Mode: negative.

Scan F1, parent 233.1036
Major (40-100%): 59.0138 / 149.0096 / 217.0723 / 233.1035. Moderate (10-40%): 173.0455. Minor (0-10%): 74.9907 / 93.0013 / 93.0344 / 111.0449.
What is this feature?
Small ions: 59.0138 C2H3O2-. Energy setting: 27.5.

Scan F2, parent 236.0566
Major (40-100%): 147.0453 [C9H7O2-] / 164.0718 [C9H10NO2-]. Minor (0-10%): 72.0090 [C2H2NO2-] / 91.0554.
What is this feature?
[M-H]- of C11H11NO5, probably N-(carboxycarbonyl)-phenylalanine, O=C(O)C(=O)NC(Cc1ccccc1)C(=O)O. Energy setting: 27.5.
Chance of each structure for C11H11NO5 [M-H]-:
  0.77 N-(carboxycarbonyl)-phenylalanine, O=C(O)C(=O)NC(Cc1ccccc1)C(=O)O
  0.23 other

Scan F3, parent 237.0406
Major (40-100%): 121.0295 [C7H5O2-]. Moderate (10-40%): 71.0138 [C3H3O2-]. Minor (0-10%): 115.0036 [C4H3O4-] / 149.0244 [C8H5O3-] / 183.0662 / 193.0145 / 237.0415 [C11H9O6- (precursor)].
Best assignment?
Tentatively 2-(benzoyloxy)butanedioic acid, O=C(O)CC(OC(=O)c1ccccc1)C(=O)O (C11H10O6, [M-H]-). Energy setting: 27.5.
Chance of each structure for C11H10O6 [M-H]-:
  0.69 2-(benzoyloxy)butanedioic acid, O=C(O)CC(OC(=O)c1ccccc1)C(=O)O
  0.31 other

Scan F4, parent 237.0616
Major (40-100%): 87.0087 [C3H3O3-]. Moderate (10-40%): 129.0194 [C5H5O4-]. Minor (0-10%): 57.0345 / 59.0138 / 75.0086 / 85.0296 / 237.0616 [C8H13O8- (precursor)].
What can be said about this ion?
Tentatively O=C(O)C(=O)CC(O)C(O)C(O)C(O)CO (C8H14O8, [M-H]-). Energy setting: 27.5.
Chance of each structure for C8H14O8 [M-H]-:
  0.52 O=C(O)C(=O)CC(O)C(O)C(O)C(O)CO
  0.26 3-Deoxy-manno-oct-2-ulosonic acid, O=C(O)C1(O)CC(O)C(O)C(C(O)CO)O1
  0.22 other

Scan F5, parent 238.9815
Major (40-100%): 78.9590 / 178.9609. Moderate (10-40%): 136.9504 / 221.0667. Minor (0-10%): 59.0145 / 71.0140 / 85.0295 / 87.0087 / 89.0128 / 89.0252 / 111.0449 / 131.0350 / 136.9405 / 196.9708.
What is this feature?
Likely inorganic or metal-containing ion. Energy setting: 27.5.

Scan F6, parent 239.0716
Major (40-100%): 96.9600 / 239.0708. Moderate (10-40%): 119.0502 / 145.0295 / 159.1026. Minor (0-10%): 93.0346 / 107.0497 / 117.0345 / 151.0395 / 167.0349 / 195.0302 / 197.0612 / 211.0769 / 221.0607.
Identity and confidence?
C15H11O3-; most likely C15H12O3 as [M-H]-. No structure assigned. Energy setting: 27.5.

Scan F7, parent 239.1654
Major (40-100%): 239.1655 [C14H23O3- (precursor)]. Minor (0-10%): 57.0345 [C3H5O-] / 59.0138 [C2H3O2-] / 87.0096 [C3H3O3-] / 179.0560 / 179.1438 [C12H19O-] / 183.1394 [C11H19O2-] / 195.1392 [C12H19O2-] / 209.1550 [C13H21O2-] / 221.1545 [C14H21O2-] / 223.0282.
What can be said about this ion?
Composition C14H23O3-; not identified further. Energy setting: 27.5.

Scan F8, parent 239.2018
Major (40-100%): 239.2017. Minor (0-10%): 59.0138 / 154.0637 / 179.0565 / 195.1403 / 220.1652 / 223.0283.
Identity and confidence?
C15H27O2-; most likely C15H28O2 as [M-H]-. No structure assigned. Energy setting: 27.5.

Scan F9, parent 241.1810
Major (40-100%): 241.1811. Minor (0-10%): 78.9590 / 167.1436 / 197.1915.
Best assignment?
Composition C14H25O3-; not identified further. Energy setting: 27.5.

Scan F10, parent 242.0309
Major (40-100%): 82.0298 [C4H4NO-] / 100.0404 / 115.0036 [C4H3O4-]. Moderate (10-40%): 71.0137 [C3H3O2-] / 98.0246 [C4H4NO2-] / 110.0611 [C6H8NO-] / 126.0199 [C5H4NO3-] / 198.0410 [C8H8NO5-] / 242.0298 [C9H8NO7- (precursor)]. Minor (0-10%): 108.0456 / 114.0197 [C4H4NO3-] / 154.0511 [C7H8NO3-] / 170.0460 [C7H8NO4-] / 214.0360 [C8H8NO6-].
Best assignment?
Best ion formula, uncertain: C9H8NO7-. Energy setting: 27.5.
Chance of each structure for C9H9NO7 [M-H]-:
  0.11 2-[(5-oxo-2H-furan-4-carbonyl)amino]butanedioic acid, O=C(O)CC(NC(=O)C1=CCOC1=O)C(=O)O
  0.07 2-(1-carboxypyrrol-2-yl)oxy-2-methylpropanedioic acid, CC(Oc1cccn1C(=O)O)(C(=O)O)C(=O)O
  0.05 C=CC(NC(=O)C=CC(=O)O)(C(=O)O)C(=O)O
  0.03 2-[(2-oxo-3H-furan-3-carbonyl)amino]butanedioic acid, O=C(O)CC(NC(=O)C1C=COC1=O)C(=O)O
  0.74 other

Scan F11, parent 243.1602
Major (40-100%): 181.1599 [C12H21O-] / 225.1498 [C13H21O3-] / 243.1602 [C13H23O4- (precursor)].
Which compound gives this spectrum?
[M-H]- of C13H24O4; probably Brassylic acid, O=C(O)CCCCCCCCCCCC(=O)O or a near isomer. Energy setting: 27.5.
Chance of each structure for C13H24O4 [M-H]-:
  0.86 Brassylic acid, O=C(O)CCCCCCCCCCCC(=O)O
  0.14 other

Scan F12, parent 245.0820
Major (40-100%): 245.0820 [C14H13O4- (precursor)]. Minor (0-10%): 69.0345 [C4H5O-] / 81.0345 [C5H5O-] / 85.0294 [C4H5O2-] / 113.0245 [C5H5O3-] / 131.0502 [C9H7O-] / 154.0272 [C7H6O4-•] / 157.0656 [C11H9O-] / 159.0813 [C11H11O-] / 173.0603 [C11H9O2-] / 175.0756 [C11H11O2-] / 183.0821 [C13H11O-] / 186.0174 / 201.0921 [C13H13O2-].
What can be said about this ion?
Tentatively 3-hydroxy-2-methyl-4-(3-phenylpropanoyl)-2H-furan-5-one, CC1OC(=O)C(C(=O)CCc2ccccc2)=C1O (C14H14O4, [M-H]-). Energy setting: 27.5.
Chance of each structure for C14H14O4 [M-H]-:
  0.69 3-hydroxy-2-methyl-4-(3-phenylpropanoyl)-2H-furan-5-one, CC1OC(=O)C(C(=O)CCc2ccccc2)=C1O
  0.31 other

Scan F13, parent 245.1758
Major (40-100%): 245.1759 [C13H25O4- (precursor)]. Minor (0-10%): 59.0139 [C2H3O2-] / 87.0085 [C3H3O3-] / 119.9705 / 174.9927 / 181.1235 [C11H17O2-] / 213.1490 [C12H21O3-] / 217.2269.
Annotation?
C13H25O4-; most likely C13H26O4 as [M-H]-. No structure assigned. Energy setting: 27.5.
Chance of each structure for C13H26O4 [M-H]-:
  0.14 2-decoxy-2-hydroxypropanoic acid, CCCCCCCCCCOC(C)(O)C(=O)O
  0.05 3-hydroxy-12-methoxydodecanoic acid, COCCCCCCCCCC(O)CC(=O)O
  0.03 COC(O)CC1CCC(C)(OC)CC1(C)OC
  0.78 other

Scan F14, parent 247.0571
Major (40-100%): 70.0297 [C3H4NO-] / 96.0091 [C4H2NO2-] / 113.0356 [C4H5N2O2-] / 114.0195 [C4H4NO3-] / 131.0461 [C4H7N2O3-] / 211.0361 [C8H7N2O5-] / 229.0466 [C8H9N2O6-]. Moderate (10-40%): 123.0567 [C6H7N2O-] / 130.0873 / 131.0909 / 143.0462 [C5H7N2O3-] / 149.0354 [C7H5N2O2-] / 167.0461 [C7H7N2O3-] / 211.0800.
What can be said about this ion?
Tentatively Aspartyl-Aspartate, NC(CC(=O)O)C(=O)NC(CC(=O)O)C(=O)O or a related isomer (C8H12N2O7, [M-H]-). Energy setting: 27.5.
Chance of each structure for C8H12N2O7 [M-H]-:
  0.10 Aspartyl-Aspartate, NC(CC(=O)O)C(=O)NC(CC(=O)O)C(=O)O
  0.90 other

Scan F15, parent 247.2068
Major (40-100%): 247.2068 [C17H27O- (precursor)]. Minor (0-10%): 57.0345 [C3H5O-] / 59.0137 / 86.9908 / 97.0655 [C6H9O-] / 108.0582 [C7H8O-•] / 229.1968 [C17H25-] / 245.1910.
Which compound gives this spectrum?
Best ion formula, uncertain: C17H27O-. Energy setting: 27.5.

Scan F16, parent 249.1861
Major (40-100%): 249.1860 [C16H25O2- (precursor)]. Minor (0-10%): 59.0137 [C2H3O2-] / 128.0103 / 205.1956 [C15H25-] / 231.1757 [C16H23O-].
What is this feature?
Tentatively the lipid FA 16:3 (C16H26O2, [M-H]-). Energy setting: 27.5.

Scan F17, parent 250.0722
Major (40-100%): 88.0404 [C3H6NO2-] / 132.0303 [C4H6NO4-]. Moderate (10-40%): 115.0038 [C4H3O4-] / 250.0719 [C12H12NO5- (precursor)]. Minor (0-10%): 71.0138 / 91.0555 [C7H7-] / 114.0195 / 135.0451 / 206.0825 [C11H12NO3-].
Best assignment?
[M-H]- of C12H13NO5, probably Phenylacetylaspartic acid, O=C(O)CC(NC(=O)Cc1ccccc1)C(=O)O. Energy setting: 27.5.
Chance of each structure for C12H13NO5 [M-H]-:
  0.85 Phenylacetylaspartic acid, O=C(O)CC(NC(=O)Cc1ccccc1)C(=O)O
  0.15 other

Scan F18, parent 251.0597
Major (40-100%): 171.1028 [C9H15O3-] / 251.0596 [C9H15O6S- (precursor)]. Moderate (10-40%): 79.9574. Minor (0-10%): 80.9651 / 96.9602 [HO4S-].
Best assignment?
Best ion formula, uncertain: C9H15O6S-. Energy setting: 27.5.

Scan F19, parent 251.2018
Major (40-100%): 251.2018 [C16H27O2- (precursor)]. Minor (0-10%): 59.0137 [C2H3O2-] / 92.0120 / 232.1203 / 233.1913 [C16H25O-].
Identity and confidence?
C16H27O2-; most likely C16H28O2 as [M-H]-. No structure assigned. Energy setting: 27.5.

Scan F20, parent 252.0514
Major (40-100%): 136.0404 [C7H6NO2-]. Moderate (10-40%): 115.0036 [C4H3O4-] / 252.0515 [C11H10NO6- (precursor)]. Minor (0-10%): 71.0139 [C3H3O2-] / 88.0404 / 93.0345 [C6H5O-] / 118.0297 [C7H4NO-] / 132.0300 / 137.0245 [C7H5O3-] / 146.0609 / 164.0718 [C9H10NO2-] / 208.0615 [C10H10NO4-].
Annotation?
[M-H]- of C11H11NO6, probably N-Salicyloylaspartic acid, O=C(O)CC(NC(=O)c1ccccc1O)C(=O)O. Energy setting: 27.5.
Chance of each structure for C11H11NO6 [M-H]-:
  0.74 N-Salicyloylaspartic acid, O=C(O)CC(NC(=O)c1ccccc1O)C(=O)O
  0.26 other

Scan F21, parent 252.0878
Major (40-100%): 180.0668 [C9H10NO3-]. Moderate (10-40%): 119.0501 [C8H7O-] / 163.0401 [C9H7O3-]. Minor (0-10%): 72.0090 [C2H2NO2-] / 93.0344 [C6H5O-] / 252.0890 [C12H14NO5- (precursor)].
Identity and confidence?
Tentatively 2-(2-carboxyethylamino)-3-(4-hydroxyphenyl)propanoic acid, O=C(O)CCNC(Cc1ccc(O)cc1)C(=O)O (C12H15NO5, [M-H]-). Energy setting: 27.5.
Chance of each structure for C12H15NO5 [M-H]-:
  0.52 2-(2-carboxyethylamino)-3-(4-hydroxyphenyl)propanoic acid, O=C(O)CCNC(Cc1ccc(O)cc1)C(=O)O
  0.13 3-hydroxypropionyl tyrosine, O=C(CCO)NC(Cc1ccc(O)cc1)C(=O)O
  0.05 N-Lactoyl-tyrosine (N-Lac-Tyr), CC(O)C(=O)NC(Cc1ccc(O)cc1)C(=O)O
  0.03 CC(O)C(=O)OC(=O)C(N)Cc1ccc(O)cc1
  0.27 other

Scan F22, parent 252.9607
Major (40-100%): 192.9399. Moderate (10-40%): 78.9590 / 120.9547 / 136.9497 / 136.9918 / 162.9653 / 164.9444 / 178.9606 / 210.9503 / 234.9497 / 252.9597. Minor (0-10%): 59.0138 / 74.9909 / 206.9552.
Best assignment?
Likely inorganic or metal-containing ion. Energy setting: 27.5.

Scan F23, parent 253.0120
Major (40-100%): 78.9590 [O3P-] / 96.9696 [H2O4P-]. Moderate (10-40%): 253.0121 [C7H10O8P- (precursor)]. Minor (0-10%): 59.0138 / 93.0344 / 111.0449 / 155.0356.
What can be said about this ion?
Tentatively shikimate-3-phosphate, O=C(O)C1=CC(OP(=O)(O)O)C(O)C(O)C1 (C7H11O8P, [M-H]-). Energy setting: 27.5.
Chance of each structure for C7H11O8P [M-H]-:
  0.54 shikimate-3-phosphate, O=C(O)C1=CC(OP(=O)(O)O)C(O)C(O)C1
  0.06 O=C(O)CC1=CC(OP(=O)(O)O)C(O)C1O
  0.05 O=C(O)C=C1CC(O)C(O)C1OP(=O)(O)O
  0.35 other

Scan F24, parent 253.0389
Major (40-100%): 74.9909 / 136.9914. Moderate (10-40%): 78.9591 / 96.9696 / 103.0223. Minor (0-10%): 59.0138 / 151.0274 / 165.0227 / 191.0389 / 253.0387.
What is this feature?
Small ions: 59.0138 C2H3O2-. Candidate ion formulas, none certain: C8H13O7S- 0.40. Energy setting: 27.5.

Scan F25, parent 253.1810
Major (40-100%): 171.1027 [C9H15O3-] / 235.1703 [C15H23O2-] / 253.1810 [C15H25O3- (precursor)]. Moderate (10-40%): 59.0138 [C2H3O2-]. Minor (0-10%): 161.0449 / 193.0715 / 217.1586.
What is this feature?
C15H25O3-; most likely C15H26O3 as [M-H]-. No structure assigned. Energy setting: 27.5.

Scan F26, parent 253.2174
Major (40-100%): 253.2174 [C16H29O2- (precursor)]. Minor (0-10%): 59.0137 [C2H3O2-] / 80.9775 / 143.8458 / 193.0724.
Best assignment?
C16H29O2-; most likely C16H30O2 as [M-H]-. No structure assigned. Energy setting: 27.5.
Chance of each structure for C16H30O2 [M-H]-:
  0.30 11Z-Tetradecenyl acetate, CCC=CCCCCCCCCCCOC(C)=O
  0.04 12-methyltridec-11-enyl acetate, CC(=O)OCCCCCCCCCCC=C(C)C
  0.03 7Z-Tetradecenyl acetate, CCCCCCC=CCCCCCCOC(C)=O
  0.63 other

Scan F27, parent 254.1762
Major (40-100%): 254.1763 [C14H24NO3- (precursor)]. Moderate (10-40%): 193.1597 [C13H21O-] / 237.1498 [C14H21O3-]. Minor (0-10%): 57.0345 [C3H5O-] / 58.0297 [C2H4NO-] / 59.0137 [C2H3O2-] / 60.0168 / 85.0660 / 97.0071 / 210.1869 [C13H24NO-] / 236.1372 / 236.1654 [C14H22NO2-] / 237.1268 / 237.1739.
What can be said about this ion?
Tentatively the lipid FA 14:2;O2 amide (C14H25NO3, [M-H]-). Energy setting: 27.5.

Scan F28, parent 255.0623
Major (40-100%): 125.0356 [C5H5N2O2-]. Moderate (10-40%): 255.0626 [C10H11N2O6- (precursor)]. Minor (0-10%): 85.0294 / 122.0609 / 129.0195 [C5H5O4-] / 150.0562 / 193.0622.
Annotation?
Tentatively Cc1cn(C2CC(O)C(C(=O)O)O2)c(=O)[nH]c1=O or a related isomer (C10H12N2O6, [M-H]-). Energy setting: 27.5.
Chance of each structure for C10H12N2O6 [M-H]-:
  0.36 Cc1cn(C2CC(O)C(C(=O)O)O2)c(=O)[nH]c1=O
  0.11 Cc1cn(C2CC3OOOCC3O2)c(=O)[nH]c1=O
  0.06 Cc1cn(C2OC(CO)=C(O)C2O)c(=O)[nH]c1=O
  0.47 other

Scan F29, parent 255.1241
Major (40-100%): 59.0138 [C2H3O2-]. Minor (0-10%): 78.9588 / 87.0088 [C3H3O3-] / 181.0633.
What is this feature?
C13H19O5-; most likely C13H20O5 as [M-H]-. No structure assigned. Energy setting: 27.5.
Chance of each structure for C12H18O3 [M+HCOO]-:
  0.10 Jasmonic acid, CCC=CCC1C(=O)CCC1CC(=O)O
  0.90 other

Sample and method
Study organism: Coptis chinensis
MS platform: Q Exactive
Title: Reference metabolome of Coptis chinensis, several tissues, redundant spectra removed
